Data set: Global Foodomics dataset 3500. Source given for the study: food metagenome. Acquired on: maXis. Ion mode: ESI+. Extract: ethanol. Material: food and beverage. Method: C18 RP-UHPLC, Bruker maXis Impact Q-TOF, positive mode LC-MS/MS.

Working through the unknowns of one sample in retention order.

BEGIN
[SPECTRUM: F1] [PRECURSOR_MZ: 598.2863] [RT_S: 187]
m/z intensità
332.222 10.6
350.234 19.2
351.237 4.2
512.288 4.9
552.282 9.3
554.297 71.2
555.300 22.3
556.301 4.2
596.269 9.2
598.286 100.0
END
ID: Ion formula probably C29H44NO12+. (p = 0.59).
Annotated peaks: m/z 332.222 C20H30NO3+; m/z 350.234 C20H32NO4+; m/z 512.288 C26H42NO9+ (C3H2O3 lost); m/z 552.282 C28H42NO10+ (CH2O2 lost); m/z 554.297 C28H44NO10+ (CO2 lost); m/z 598.286 C29H44NO12+ precursor

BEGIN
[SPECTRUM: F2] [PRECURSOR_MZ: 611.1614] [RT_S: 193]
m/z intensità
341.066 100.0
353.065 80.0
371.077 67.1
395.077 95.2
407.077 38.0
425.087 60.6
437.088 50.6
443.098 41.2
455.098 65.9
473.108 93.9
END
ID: Ion formula C27H31O16+; adduct and structure open.

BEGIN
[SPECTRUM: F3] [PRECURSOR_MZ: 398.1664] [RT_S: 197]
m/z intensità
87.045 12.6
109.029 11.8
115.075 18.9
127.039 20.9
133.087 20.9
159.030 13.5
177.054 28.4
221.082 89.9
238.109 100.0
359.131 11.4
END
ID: Ion formula probably C15H28NO11+. A better scan would help confirm this. (p = 0.87).
Annotated peaks: m/z 87.045 C4H7O2+; m/z 109.029 C6H5O2+; m/z 115.075 C6H11O2+; m/z 127.039 C6H7O3+; m/z 133.087 C6H13O3+; m/z 159.030 C6H7O5+; m/z 177.054 C10H9O3+; m/z 221.082 C12H13O4+; m/z 238.109 C12H16NO4+

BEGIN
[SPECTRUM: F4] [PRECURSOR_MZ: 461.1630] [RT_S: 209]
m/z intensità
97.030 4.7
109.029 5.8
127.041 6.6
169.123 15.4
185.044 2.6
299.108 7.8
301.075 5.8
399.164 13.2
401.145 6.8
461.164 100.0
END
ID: Ranked ion formulas (unconfirmed): C25H22FN4O4+ 0.22; C22H23F2N4O5+ 0.10. Small ions: 109.029 C6H5O2+.

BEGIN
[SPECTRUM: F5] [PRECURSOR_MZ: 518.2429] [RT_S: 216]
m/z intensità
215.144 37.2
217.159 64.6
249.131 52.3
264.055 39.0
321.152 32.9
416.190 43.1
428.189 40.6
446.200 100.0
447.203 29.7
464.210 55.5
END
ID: Precursor loses 3 H2O to 464.210.

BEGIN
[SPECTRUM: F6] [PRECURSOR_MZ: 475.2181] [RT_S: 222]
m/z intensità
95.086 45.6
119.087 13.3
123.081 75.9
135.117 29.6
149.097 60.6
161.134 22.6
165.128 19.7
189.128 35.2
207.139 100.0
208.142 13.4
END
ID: Likely formula C22H34O11 ([M+H]+, ion C22H35O11+). A better scan would help confirm this. (p = 0.72).
Annotated peaks: m/z 95.086 C7H11+; m/z 119.087 C9H11+; m/z 123.081 C8H11O+; m/z 135.117 C10H15+; m/z 149.097 C10H13O+; m/z 161.134 C12H17+; m/z 165.128 C11H17O+; m/z 189.128 C13H17O+; m/z 207.139 C13H19O2+

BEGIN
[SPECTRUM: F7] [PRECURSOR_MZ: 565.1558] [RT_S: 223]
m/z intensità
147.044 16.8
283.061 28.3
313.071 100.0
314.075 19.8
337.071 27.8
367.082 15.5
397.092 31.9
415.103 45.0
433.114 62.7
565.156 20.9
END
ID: Tentatively O=c1cc(-c2ccc(O)cc2)oc2c(C3OC(CO)C(O)C(O)C3OC3OC(CO)C(O)C3O)c(O)cc(O)c12 or a related isomer (C26H28O14, [M+H]+). Likely class: Flavonoids. (p = 0.52).
Annotated peaks: m/z 147.044 C9H7O2+; m/z 283.061 C16H11O5+; m/z 313.071 C17H13O6+; m/z 337.071 C19H13O6+; m/z 367.082 C20H15O7+; m/z 397.092 C21H17O8+; m/z 415.103 C21H19O9+; m/z 433.114 C21H21O10+; m/z 565.156 C26H29O14+ precursor
Possible structures for C26H28O14 [M+H]+ (probability): 0.10 Isovitexin 2''-O-arabinoside, O=c1cc(-c2ccc(O)cc2)oc2cc(O)c(C3OC(CO)C(O)C(O)C3OC3OCC(O)C(O)C3O)c(O)c12; 0.06 O=c1cc(-c2ccc(O)cc2)oc2c(C3OC(CO)C(O)C(O)C3OC3OCC(O)C(O)C3O)c(O)cc(O)c12; 0.04 O=c1cc(-c2ccc(O)cc2)oc2c(C3OC(CO)C(O)C(O)C3OC3OC(CO)C(O)C3O)c(O)cc(O)c12; 0.80 something else

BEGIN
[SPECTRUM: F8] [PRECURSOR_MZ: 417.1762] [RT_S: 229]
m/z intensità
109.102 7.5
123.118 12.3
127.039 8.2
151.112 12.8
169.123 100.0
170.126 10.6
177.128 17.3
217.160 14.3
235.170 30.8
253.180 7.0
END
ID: Ion formula C19H29O10+; adduct and structure open. A better scan would help confirm this. (p = 0.96).
Annotated peaks: m/z 109.102 C8H13+; m/z 123.118 C9H15+; m/z 127.039 C6H7O3+; m/z 151.112 C10H15O+; m/z 169.123 C10H17O2+; m/z 177.128 C12H17O+; m/z 217.160 C15H21O+; m/z 235.170 C15H23O2+; m/z 253.180 C15H25O3+

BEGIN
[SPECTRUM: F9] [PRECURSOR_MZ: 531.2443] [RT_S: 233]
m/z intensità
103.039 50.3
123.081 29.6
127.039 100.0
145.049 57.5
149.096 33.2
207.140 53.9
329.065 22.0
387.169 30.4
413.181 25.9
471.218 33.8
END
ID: Ion formula probably C25H39O12+. (p = 0.81).
Annotated peaks: m/z 103.039 C4H7O3+; m/z 123.081 C8H11O+; m/z 127.039 C6H7O3+; m/z 145.049 C6H9O4+; m/z 149.096 C10H13O+; m/z 413.181 C20H29O9+
Possible structures for C25H38O12 [M+H]+ (probability): 0.38 CC1=CC(=O)CC(C)(C)C1(O)C=CC(C)OC1OC(COC(=O)CC(C)(O)CC(=O)O)C(O)C(O)C1O; 0.05 CC(C)Cc1ccc(C(C)C(=O)OC2OC(CO)C(OC3OC(CO)C(O)C(O)C3O)C(O)C2O)cc1; 0.57 something else

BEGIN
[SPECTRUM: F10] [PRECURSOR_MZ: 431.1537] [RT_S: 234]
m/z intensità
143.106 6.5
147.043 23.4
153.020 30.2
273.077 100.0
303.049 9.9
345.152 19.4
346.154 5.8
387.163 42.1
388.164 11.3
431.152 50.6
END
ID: Likely formula C17H28O11 ([M+Na]+, ion C17H28NaO11+). A better scan would help confirm this. (p = 0.90).
Annotated peaks: m/z 143.106 C8H15O2+; m/z 153.020 C7H5O4+; m/z 273.077 C15H13O5+; m/z 345.152 C14H26NaO8+ (C3H2O3 lost); m/z 387.163 C16H28NaO9+ (CO2 lost); m/z 431.152 C17H28NaO11+ precursor

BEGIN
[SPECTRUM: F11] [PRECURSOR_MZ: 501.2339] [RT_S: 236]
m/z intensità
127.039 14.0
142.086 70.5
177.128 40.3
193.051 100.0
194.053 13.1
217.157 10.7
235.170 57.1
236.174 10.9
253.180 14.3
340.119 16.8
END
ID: Ion formula probably C24H37O11+. (p = 0.54).
Annotated peaks: m/z 127.039 C6H7O3+; m/z 177.128 C12H17O+; m/z 193.051 C10H9O4+; m/z 235.170 C15H23O2+; m/z 253.180 C15H25O3+

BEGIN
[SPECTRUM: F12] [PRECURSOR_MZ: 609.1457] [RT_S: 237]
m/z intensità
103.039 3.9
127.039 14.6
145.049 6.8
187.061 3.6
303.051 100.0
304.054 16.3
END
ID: Tentatively CC(O)(CC(=O)O)CC(=O)OCC1OC(Oc2c(-c3ccc(O)c(O)c3)oc3cc(O)cc(O)c3c2=O)C(O)C(O)C1O or a related isomer (C27H28O16, [M+H]+). (p = 0.52).
Annotated peaks: m/z 127.039 C6H7O3+; m/z 145.049 C6H9O4+; m/z 303.051 C15H11O7+
Possible structures for C27H28O16 [M+H]+ (probability): 0.34 CC(O)(CC(=O)O)CC(=O)OCC1OC(Oc2c(-c3ccc(O)c(O)c3)oc3cc(O)cc(O)c3c2=O)C(O)C(O)C1O; 0.66 something else

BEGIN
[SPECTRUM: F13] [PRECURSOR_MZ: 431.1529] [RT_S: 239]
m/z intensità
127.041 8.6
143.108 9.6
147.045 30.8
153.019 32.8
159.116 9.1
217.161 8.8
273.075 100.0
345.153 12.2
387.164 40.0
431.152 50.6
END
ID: Likely formula C17H28O11 ([M+Na]+, ion C17H28NaO11+). A better scan would help confirm this. (p = 0.90).
Annotated peaks: m/z 143.108 C8H15O2+; m/z 147.045 C9H7O2+; m/z 153.019 C7H5O4+; m/z 217.161 C15H21O+; m/z 345.153 C14H26NaO8+ (C3H2O3 lost); m/z 387.164 C16H28NaO9+ (CO2 lost); m/z 431.152 C17H28NaO11+ precursor

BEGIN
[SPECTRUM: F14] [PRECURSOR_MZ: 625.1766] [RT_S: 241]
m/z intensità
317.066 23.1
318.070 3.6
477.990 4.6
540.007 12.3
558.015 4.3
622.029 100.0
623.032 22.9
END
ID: Ion formula C28H33O16+; adduct and structure open. Much of the strong signal is not assigned to this ion.

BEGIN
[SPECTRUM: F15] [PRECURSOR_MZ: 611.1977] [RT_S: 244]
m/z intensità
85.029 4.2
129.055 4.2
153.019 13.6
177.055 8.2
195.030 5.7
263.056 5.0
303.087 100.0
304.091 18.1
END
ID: Tentatively Hesperidin, COc1ccc(C2CC(=O)c3c(O)cc(OC4OC(COC5OC(C)C(O)C(O)C5O)C(O)C(O)C4O)cc3O2)cc1O or a related isomer (C28H34O15, [M+H]+). Likely class: Flavonoids. (p = 0.52).
Annotated peaks: m/z 85.029 C4H5O2+; m/z 129.055 C6H9O3+; m/z 153.019 C7H5O4+; m/z 177.055 C10H9O3+; m/z 195.030 C9H7O5+; m/z 263.056 C13H11O6+; m/z 303.087 C16H15O6+
Possible structures for C28H34O15 [M+H]+ (probability): 0.52 Hesperidin, COc1ccc(C2CC(=O)c3c(O)cc(OC4OC(COC5OC(C)C(O)C(O)C5O)C(O)C(O)C4O)cc3O2)cc1O; 0.15 Neohesperidin, COc1ccc(C2CC(=O)c3c(O)cc(OC4OC(CO)C(O)C(O)C4OC4OC(C)C(O)C(O)C4O)cc3O2)cc1O; 0.33 something else

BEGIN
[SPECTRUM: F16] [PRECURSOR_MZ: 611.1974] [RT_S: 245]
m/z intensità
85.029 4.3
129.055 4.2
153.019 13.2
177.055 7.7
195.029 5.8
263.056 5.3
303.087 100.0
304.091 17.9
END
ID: Tentatively Hesperidin, COc1ccc(C2CC(=O)c3c(O)cc(OC4OC(COC5OC(C)C(O)C(O)C5O)C(O)C(O)C4O)cc3O2)cc1O or a related isomer (C28H34O15, [M+H]+). Likely class: Flavonoids. (p = 0.52).
Annotated peaks: m/z 85.029 C4H5O2+; m/z 129.055 C6H9O3+; m/z 153.019 C7H5O4+; m/z 177.055 C10H9O3+; m/z 195.029 C9H7O5+; m/z 263.056 C13H11O6+; m/z 303.087 C16H15O6+
Possible structures for C28H34O15 [M+H]+ (probability): 0.52 Hesperidin, COc1ccc(C2CC(=O)c3c(O)cc(OC4OC(COC5OC(C)C(O)C(O)C5O)C(O)C(O)C4O)cc3O2)cc1O; 0.15 Neohesperidin, COc1ccc(C2CC(=O)c3c(O)cc(OC4OC(CO)C(O)C(O)C4OC4OC(C)C(O)C(O)C4O)cc3O2)cc1O; 0.33 something else

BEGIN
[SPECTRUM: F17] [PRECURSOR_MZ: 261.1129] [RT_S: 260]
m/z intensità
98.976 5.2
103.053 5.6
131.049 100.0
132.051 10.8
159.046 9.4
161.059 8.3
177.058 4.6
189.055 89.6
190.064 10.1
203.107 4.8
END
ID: [M+H-H2O]+ of C15H18O5; best candidate, uncertain: Meranzin, COc1ccc2ccc(=O)oc2c1CC(O)C(C)(C)O. Another ion of the same compound would help confirm this. (p = 0.51).
Annotated peaks: m/z 131.049 C9H7O+; m/z 189.055 C11H9O3+ (C4H8O lost); m/z 203.107 C13H15O2+ (C2H2O2 lost)

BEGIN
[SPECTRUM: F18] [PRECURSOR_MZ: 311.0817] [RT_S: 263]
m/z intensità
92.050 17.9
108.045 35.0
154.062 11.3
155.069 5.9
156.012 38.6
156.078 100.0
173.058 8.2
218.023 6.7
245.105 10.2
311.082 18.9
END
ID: [M+H]+ of C12H14N4O4S, probably Sulfadimethoxine, COc1cc(NS(=O)(=O)c2ccc(N)cc2)nc(OC)n1. Likely class: Benzene and substituted derivatives. (p = 0.79).
Annotated peaks: m/z 92.050 C6H6N+ (piece *c1ccc(N)cc1); m/z 108.045 C6H6NO+; m/z 154.062 C6H8N3O2+ (piece *Nc1cc(OC)nc(OC)n1); m/z 156.012 C6H6NO2S+ (piece *S(=O)(=O)c1ccc(N)cc1); m/z 156.078 C6H10N3O2+ (piece *Nc1cc(OC)nc(OC)n1); m/z 218.023 C6H8N3O4S+ (piece *S(=O)(=O)Nc1cc(OC)nc(OC)n1); m/z 245.105 C12H13N4O2+ (H2O2S lost); m/z 311.082 C12H15N4O4S+ precursor
Possible structures for C12H14N4O4S [M+H]+ (probability): 0.79 Sulfadimethoxine, COc1cc(NS(=O)(=O)c2ccc(N)cc2)nc(OC)n1; 0.09 sulphamoprine, COc1cc(OC)nc(NS(=O)(=O)c2ccc(N)cc2)n1; 0.05 Sulfadoxine, COc1ncnc(NS(=O)(=O)c2ccc(N)cc2)c1OC; 0.07 something else

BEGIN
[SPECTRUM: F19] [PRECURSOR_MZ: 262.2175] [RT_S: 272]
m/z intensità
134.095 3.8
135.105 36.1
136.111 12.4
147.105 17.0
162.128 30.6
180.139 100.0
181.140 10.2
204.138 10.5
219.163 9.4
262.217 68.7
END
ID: Likely formula C17H27NO ([M+H]+, ion C17H28NO+). (p = 0.78).
Annotated peaks: m/z 135.105 C9H13N+•; m/z 147.105 C10H13N+•; m/z 162.128 C11H16N+; m/z 180.139 C11H18NO+ (C6H10 lost); m/z 262.217 C17H28NO+ precursor

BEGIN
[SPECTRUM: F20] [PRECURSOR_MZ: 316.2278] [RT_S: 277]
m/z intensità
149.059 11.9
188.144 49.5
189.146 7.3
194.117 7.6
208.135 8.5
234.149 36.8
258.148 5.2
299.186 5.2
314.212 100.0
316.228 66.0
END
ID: Likely formula C20H29NO2 ([M+H]+, ion C20H30NO2+).

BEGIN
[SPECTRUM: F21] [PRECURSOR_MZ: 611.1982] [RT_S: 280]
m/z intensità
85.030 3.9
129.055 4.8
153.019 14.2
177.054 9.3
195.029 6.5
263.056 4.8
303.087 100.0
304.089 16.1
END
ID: Tentatively Hesperidin, COc1ccc(C2CC(=O)c3c(O)cc(OC4OC(COC5OC(C)C(O)C(O)C5O)C(O)C(O)C4O)cc3O2)cc1O or a related isomer (C28H34O15, [M+H]+). Likely class: Flavonoids. (p = 0.52).
Annotated peaks: m/z 129.055 C6H9O3+; m/z 153.019 C7H5O4+; m/z 177.054 C10H9O3+; m/z 195.029 C9H7O5+; m/z 263.056 C13H11O6+; m/z 303.087 C16H15O6+
Possible structures for C28H34O15 [M+H]+ (probability): 0.52 Hesperidin, COc1ccc(C2CC(=O)c3c(O)cc(OC4OC(COC5OC(C)C(O)C(O)C5O)C(O)C(O)C4O)cc3O2)cc1O; 0.15 Neohesperidin, COc1ccc(C2CC(=O)c3c(O)cc(OC4OC(CO)C(O)C(O)C4OC4OC(C)C(O)C(O)C4O)cc3O2)cc1O; 0.33 something else

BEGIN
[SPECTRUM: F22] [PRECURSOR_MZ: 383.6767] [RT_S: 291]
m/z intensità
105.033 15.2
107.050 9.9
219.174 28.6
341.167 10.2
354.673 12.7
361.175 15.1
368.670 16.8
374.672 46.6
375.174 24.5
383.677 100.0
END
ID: Small ions: 107.050 C7H7O+.

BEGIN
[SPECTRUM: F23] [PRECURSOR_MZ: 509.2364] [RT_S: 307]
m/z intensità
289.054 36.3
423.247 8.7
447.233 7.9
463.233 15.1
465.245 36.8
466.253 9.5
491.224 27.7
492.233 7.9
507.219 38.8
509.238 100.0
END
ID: Ion formula probably C24H38NaO10+. (p = 0.67).
Annotated peaks: m/z 289.054 C9H14NaO9+; m/z 463.233 C23H36NaO8+ (CH2O2 lost); m/z 465.245 C23H38NaO8+ (CO2 lost); m/z 491.224 C24H36NaO9+ (H2O lost); m/z 492.233 C24H37NaO9+•; m/z 509.238 C24H38NaO10+ precursor

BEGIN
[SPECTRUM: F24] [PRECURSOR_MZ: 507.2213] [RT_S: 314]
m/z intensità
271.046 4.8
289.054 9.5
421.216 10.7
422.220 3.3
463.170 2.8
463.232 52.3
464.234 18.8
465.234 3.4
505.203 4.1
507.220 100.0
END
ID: Ion formula probably C24H36NaO10+. Another ion of the same compound would help confirm this. (p = 0.70).
Annotated peaks: m/z 271.046 C11H11O8+; m/z 289.054 C9H14NaO9+; m/z 463.232 C23H36NaO8+ (CO2 lost); m/z 507.220 C24H36NaO10+ precursor

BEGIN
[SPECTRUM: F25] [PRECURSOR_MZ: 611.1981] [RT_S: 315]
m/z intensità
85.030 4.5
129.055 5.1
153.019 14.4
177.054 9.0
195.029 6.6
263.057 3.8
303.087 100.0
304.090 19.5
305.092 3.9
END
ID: Tentatively Hesperidin, COc1ccc(C2CC(=O)c3c(O)cc(OC4OC(COC5OC(C)C(O)C(O)C5O)C(O)C(O)C4O)cc3O2)cc1O or a related isomer (C28H34O15, [M+H]+). Likely class: Flavonoids. (p = 0.52).
Annotated peaks: m/z 85.030 C4H5O2+; m/z 129.055 C6H9O3+; m/z 153.019 C7H5O4+; m/z 195.029 C9H7O5+; m/z 303.087 C16H15O6+
Possible structures for C28H34O15 [M+H]+ (probability): 0.52 Hesperidin, COc1ccc(C2CC(=O)c3c(O)cc(OC4OC(COC5OC(C)C(O)C(O)C5O)C(O)C(O)C4O)cc3O2)cc1O; 0.15 Neohesperidin, COc1ccc(C2CC(=O)c3c(O)cc(OC4OC(CO)C(O)C(O)C4OC4OC(C)C(O)C(O)C4O)cc3O2)cc1O; 0.33 something else

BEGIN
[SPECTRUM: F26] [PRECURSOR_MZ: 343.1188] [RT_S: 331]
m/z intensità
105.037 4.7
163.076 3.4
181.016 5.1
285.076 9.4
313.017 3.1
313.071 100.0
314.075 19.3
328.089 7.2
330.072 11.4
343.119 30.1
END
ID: Tentatively 6-Demethoxytangeretin, COc1ccc(-c2cc(=O)c3c(OC)cc(OC)c(OC)c3o2)cc1 or a related isomer (C19H18O6, [M+H]+). A better scan would help confirm this. (p = 0.57).
Annotated peaks: m/z 285.076 C16H13O5+ (C3H6O lost); m/z 313.071 C17H13O6+ (C2H6 lost); m/z 343.119 C19H19O6+ precursor
Possible structures for C19H18O6 [M+H]+ (probability): 0.10 6-Demethoxytangeretin, COc1ccc(-c2cc(=O)c3c(OC)cc(OC)c(OC)c3o2)cc1; 0.03 COc1ccc(-c2coc3c(OC)c(OC)cc(OC)c3c2=O)cc1; 0.87 something else

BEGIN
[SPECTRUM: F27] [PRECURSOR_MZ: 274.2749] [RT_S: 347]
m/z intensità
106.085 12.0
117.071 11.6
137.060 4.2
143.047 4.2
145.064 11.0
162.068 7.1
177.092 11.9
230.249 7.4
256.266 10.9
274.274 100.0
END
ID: Ion formula C16H36NO2+; adduct and structure open. A better scan would help confirm this.

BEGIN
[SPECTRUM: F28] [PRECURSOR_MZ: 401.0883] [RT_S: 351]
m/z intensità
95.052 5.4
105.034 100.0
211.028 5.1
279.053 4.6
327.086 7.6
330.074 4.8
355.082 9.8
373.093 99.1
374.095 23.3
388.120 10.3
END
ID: Ranked ion formulas (unconfirmed): C18H17ClF3N2O3+ 0.48. Precursor loses CO to 373.093.

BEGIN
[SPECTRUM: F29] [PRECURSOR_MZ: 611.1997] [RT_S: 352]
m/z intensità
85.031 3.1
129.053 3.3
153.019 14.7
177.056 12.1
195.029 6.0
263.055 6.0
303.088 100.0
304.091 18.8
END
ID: Tentatively Hesperidin, COc1ccc(C2CC(=O)c3c(O)cc(OC4OC(COC5OC(C)C(O)C(O)C5O)C(O)C(O)C4O)cc3O2)cc1O or a related isomer (C28H34O15, [M+H]+). Likely class: Flavonoids. (p = 0.52).
Annotated peaks: m/z 153.019 C7H5O4+; m/z 177.056 C10H9O3+; m/z 195.029 C9H7O5+; m/z 263.055 C13H11O6+; m/z 303.088 C16H15O6+
Possible structures for C28H34O15 [M+H]+ (probability): 0.52 Hesperidin, COc1ccc(C2CC(=O)c3c(O)cc(OC4OC(COC5OC(C)C(O)C(O)C5O)C(O)C(O)C4O)cc3O2)cc1O; 0.15 Neohesperidin, COc1ccc(C2CC(=O)c3c(O)cc(OC4OC(CO)C(O)C(O)C4OC4OC(C)C(O)C(O)C4O)cc3O2)cc1O; 0.33 something else

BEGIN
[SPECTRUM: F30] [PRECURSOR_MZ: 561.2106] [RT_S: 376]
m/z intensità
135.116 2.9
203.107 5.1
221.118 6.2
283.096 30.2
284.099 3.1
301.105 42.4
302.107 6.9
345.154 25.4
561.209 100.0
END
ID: Likely formula C30H34O9 ([M+Na]+, ion C30H34NaO9+). (p = 0.80).
Annotated peaks: m/z 203.107 C13H15O2+; m/z 221.118 C13H17O3+; m/z 283.096 C15H16NaO4+; m/z 301.105 C15H18NaO5+; m/z 345.154 C14H26NaO8+; m/z 561.209 C30H34NaO9+ precursor
Possible structures for C30H34O9 [M+Na]+ (probability): 0.22 COc1ccc2c(c1CC(O)C(C)(C)O)OC1(C=C2)OC(Cc2c(OC)ccc3ccc(=O)oc23)C(C)(C)O1; 0.07 COc1ccc2ccc(=O)oc2c1CC(OC(Cc1c(OC)ccc2ccc(=O)oc12)C(C)(C)O)C(C)(C)O (in silico); 0.06 C=C(C(=O)OC1CC(=O)C(C2OC(=O)C(=C)C2CCC(C)=O)=C1C)C(C=C1C(=O)C=CC1(C)O)CCC(C)=O; 0.65 something else
